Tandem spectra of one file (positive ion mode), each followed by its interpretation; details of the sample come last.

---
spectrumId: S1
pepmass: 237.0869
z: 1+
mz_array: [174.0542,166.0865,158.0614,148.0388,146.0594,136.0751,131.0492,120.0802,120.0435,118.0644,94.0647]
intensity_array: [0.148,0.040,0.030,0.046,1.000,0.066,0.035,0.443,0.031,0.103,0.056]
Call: Likely formula C11H12N2O4 ([M+H]+, ion C11H13N2O4+). This scan alone may not settle the call. RT = 343 s.
Assigned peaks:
  94.0647 C6H8N+
  118.0644 C8H8N+
  120.0802 C8H10N+
  136.0751 C8H10NO+
  146.0594 C9H8NO+ loss of C2H5NO3
  148.0388 C8H6NO2+ loss of C3H7NO2
  166.0865 C9H12NO2+ loss of C2HNO2
  174.0542 C10H8NO2+ loss of CH5NO2
Structure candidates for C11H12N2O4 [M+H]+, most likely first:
  0.36 3-(3-hydroxy-2-oxo-2,3-dihydro-1H-indol-3-yl)-alanine, NC(CC1(O)C(=O)Nc2ccccc21)C(=O)O
  0.64 not listed

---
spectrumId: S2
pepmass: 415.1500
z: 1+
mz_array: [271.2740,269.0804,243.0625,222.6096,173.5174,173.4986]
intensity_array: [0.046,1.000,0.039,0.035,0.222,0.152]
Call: Tentative composition C21H23N2O7+. RT = 516 s.
Assigned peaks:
  269.0804 C16H13O4+

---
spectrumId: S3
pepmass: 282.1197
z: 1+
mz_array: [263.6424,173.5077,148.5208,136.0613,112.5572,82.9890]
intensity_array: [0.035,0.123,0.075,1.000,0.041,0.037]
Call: Likely formula C11H15N5O4 ([M+H]+, ion C11H16N5O4+). This scan alone may not settle the call. RT = 172 s.
Assigned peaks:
  136.0613 C5H6N5+
Structure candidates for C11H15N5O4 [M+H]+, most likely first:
  0.37 1-Methyladenosine, Cn1cnc2c(ncn2C2OC(CO)C(O)C2O)c1=N
  0.05 N6-Methyladenosine, CNc1ncnc2c1ncn2C1OC(CO)C(O)C1O
  0.58 not listed

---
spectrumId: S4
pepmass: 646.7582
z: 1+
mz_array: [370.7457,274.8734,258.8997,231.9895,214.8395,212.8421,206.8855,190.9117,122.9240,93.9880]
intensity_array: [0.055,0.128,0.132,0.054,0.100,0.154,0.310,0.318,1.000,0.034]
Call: Reads as inorganic or metal-containing ion. RT = 95 s

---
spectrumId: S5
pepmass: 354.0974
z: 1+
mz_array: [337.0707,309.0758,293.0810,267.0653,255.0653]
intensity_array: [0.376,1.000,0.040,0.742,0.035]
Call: Composition C19H16NO6+; not identified further. RT = 497 s

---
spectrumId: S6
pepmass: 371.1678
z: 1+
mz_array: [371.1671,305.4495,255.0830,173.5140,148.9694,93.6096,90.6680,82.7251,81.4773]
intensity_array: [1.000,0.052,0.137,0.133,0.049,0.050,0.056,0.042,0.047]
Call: Tentative composition C16H28NaO8+. This scan alone may not settle the call. RT = 366 s

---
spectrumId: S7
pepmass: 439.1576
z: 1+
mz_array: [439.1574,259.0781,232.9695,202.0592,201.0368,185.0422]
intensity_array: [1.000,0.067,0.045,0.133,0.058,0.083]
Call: Tentative composition C19H28NaO10+. RT = 406 s.
Assigned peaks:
  185.0422 C6H10NaO5+
  201.0368 C6H10NaO6+
  202.0592 C10H11NaO3+•
  259.0781 C9H16NaO7+
  439.1574 C19H28NaO10+ (precursor)

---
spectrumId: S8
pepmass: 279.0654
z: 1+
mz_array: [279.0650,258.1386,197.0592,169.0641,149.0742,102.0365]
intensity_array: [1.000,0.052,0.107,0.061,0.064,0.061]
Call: Tentative composition C17H11O4+. RT = 386 s

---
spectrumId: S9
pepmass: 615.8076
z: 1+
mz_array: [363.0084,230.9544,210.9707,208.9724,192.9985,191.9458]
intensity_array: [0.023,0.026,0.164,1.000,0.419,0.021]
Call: Reads as inorganic or metal-containing ion. RT = 99 s

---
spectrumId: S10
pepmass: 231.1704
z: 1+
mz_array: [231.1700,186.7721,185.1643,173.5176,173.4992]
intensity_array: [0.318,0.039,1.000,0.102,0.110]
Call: Likely formula C11H22N2O3 ([M+H]+, ion C11H23N2O3+). Likely class: Carboxylic acids and derivatives. This scan alone may not settle the call. RT = 361 s.
Assigned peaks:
  185.1643 C10H21N2O+ loss of CH2O2
  231.1700 C11H23N2O3+ (precursor)

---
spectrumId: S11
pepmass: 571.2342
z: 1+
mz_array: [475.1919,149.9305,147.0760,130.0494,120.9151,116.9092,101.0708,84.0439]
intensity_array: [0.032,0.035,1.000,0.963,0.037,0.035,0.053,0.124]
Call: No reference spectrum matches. No formula scored well. Fragments with one fitting formula: 147.0760 C5H11N2O3+, 130.0494 C5H8NO3+, 101.0708 C4H9N2O+, 84.0439 C4H6NO+. RT = 115 s

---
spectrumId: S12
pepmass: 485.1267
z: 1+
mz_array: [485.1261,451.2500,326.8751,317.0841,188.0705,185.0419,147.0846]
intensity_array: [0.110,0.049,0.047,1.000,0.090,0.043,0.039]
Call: Tentative composition C19H26NaO13+. RT = 341 s.
Assigned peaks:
  185.0419 C6H10NaO5+
  317.0841 C11H18NaO9+
  485.1261 C19H26NaO13+ (precursor)

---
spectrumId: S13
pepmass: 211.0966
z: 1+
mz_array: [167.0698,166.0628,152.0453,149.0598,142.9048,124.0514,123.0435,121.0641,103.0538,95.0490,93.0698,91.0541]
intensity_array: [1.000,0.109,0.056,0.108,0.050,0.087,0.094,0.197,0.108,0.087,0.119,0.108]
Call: Likely formula C11H14O4 ([M+H]+, ion C11H15O4+). RT = 231 s.
Assigned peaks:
  91.0541 C7H7+
  93.0698 C7H9+
  95.0490 C6H7O+
  103.0538 C8H7+
  121.0641 C8H9O+ loss of C3H6O3
  123.0435 C7H7O2+ loss of C4H8O2
  149.0598 C9H9O2+ loss of C2H6O2
  166.0628 C9H10O3+•
  167.0698 C9H11O3+ loss of C2H4O
Structure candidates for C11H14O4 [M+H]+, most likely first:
  0.16 3-(4-hydroxy-3,5-dimethoxyphenyl)propanal, COc1cc(CCC=O)cc(OC)c1O
  0.84 not listed

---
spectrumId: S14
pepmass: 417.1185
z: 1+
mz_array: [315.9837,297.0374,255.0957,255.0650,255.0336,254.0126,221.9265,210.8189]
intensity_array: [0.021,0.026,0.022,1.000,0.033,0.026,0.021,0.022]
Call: Likely formula C21H20O9 ([M+H]+, ion C21H21O9+). RT = 345 s.
Assigned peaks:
  255.0650 C15H11O4+
Structure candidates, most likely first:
  0.28 Daidzin, O=c1c(-c2ccc(O)cc2)coc2cc(OC3OC(CO)C(O)C(O)C3O)ccc12 as [M+H]+
  0.04 OCC1OC(Oc2cc3ccccc3[o+]c2-c2ccc(O)c(O)c2)C(O)C(O)C1O as [M]+
  0.68 not listed

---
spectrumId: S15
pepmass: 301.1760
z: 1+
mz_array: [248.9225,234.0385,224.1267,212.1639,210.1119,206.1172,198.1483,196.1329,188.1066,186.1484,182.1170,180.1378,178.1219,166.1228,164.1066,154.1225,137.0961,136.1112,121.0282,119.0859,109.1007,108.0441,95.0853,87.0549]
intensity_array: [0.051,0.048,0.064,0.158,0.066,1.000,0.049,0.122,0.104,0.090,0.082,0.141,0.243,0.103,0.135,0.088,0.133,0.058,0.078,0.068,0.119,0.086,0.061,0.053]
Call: Likely formula C14H24N2O5 ([M+H]+, ion C14H25N2O5+). Likely class: Carboxylic acids and derivatives. RT = 526 s.
Assigned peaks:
  87.0549 C3H7N2O+
  95.0853 C7H11+
  108.0441 C6H6NO+
  109.1007 C8H13+
  119.0859 C9H11+
  121.0282 C7H5O2+
  136.1112 C9H14N+
  137.0961 C9H13O+
  154.1225 C9H16NO+
  164.1066 C10H14NO+
  166.1228 C10H16NO+
  178.1219 C11H16NO+
  180.1378 C11H18NO+
  182.1170 C10H16NO2+
  186.1484 C10H20NO2+
  188.1066 C12H14NO+
  196.1329 C11H18NO2+
  198.1483 C11H20NO2+
  206.1172 C12H16NO2+ loss of C2H9NO3
  210.1119 C11H16NO3+ loss of C3H9NO2
  212.1639 C12H22NO2+ loss of C2H3NO3
  224.1267 C12H18NO3+ loss of C2H7NO2

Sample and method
Organism: Sorghum bicolor
Instrument: Orbitrap Fusion
Study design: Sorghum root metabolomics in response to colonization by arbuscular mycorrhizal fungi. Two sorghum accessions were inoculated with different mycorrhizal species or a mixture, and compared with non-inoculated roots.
Strain: accession PI56
Method: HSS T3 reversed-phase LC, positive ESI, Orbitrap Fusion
Material: root
Title: Sorghum Root Metabolomics
